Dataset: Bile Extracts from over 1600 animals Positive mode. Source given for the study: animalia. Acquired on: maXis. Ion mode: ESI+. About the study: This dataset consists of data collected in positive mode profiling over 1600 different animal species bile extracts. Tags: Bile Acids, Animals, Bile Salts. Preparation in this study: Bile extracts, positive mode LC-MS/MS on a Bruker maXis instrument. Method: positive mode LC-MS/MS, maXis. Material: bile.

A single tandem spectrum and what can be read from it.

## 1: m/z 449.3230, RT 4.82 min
strong (>30%): 147.113 253.197 271.205 [C19H27O+ (C8H18O4 lost)] 283.240 [C21H31+ (C6H14O5 lost)] 289.214 [C19H29O2+ (C8H16O3 lost)]
medium (5-30%): 143.089 145.101 [C11H13+] 173.131 [C13H17+] 199.149 [C15H19+] 201.162 [C15H21+] 254.199 272.203 431.327 449.324 [C27H45O5+ (precursor)]
Interpretation: Ion formula probably C27H45O5+.
Possible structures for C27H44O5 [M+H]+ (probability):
Paniculogenin, CC1COC2(OC3CC4C5CC(O)C6CC(O)CCC6(C)C5CCC4(C)C3C2C)C(O)C1: 0.15
CC1C2C(CC3C4CCC5CC(O)CC(O)C5(C)C4CCC32C)OC12CCC(C)(O)CO2: 0.06
CC1C2C(CC3C4CC=C5CC(O)CCC5(C)C4CCC32C)OC1(O)CCC(CO)CO: 0.05
something else: 0.74
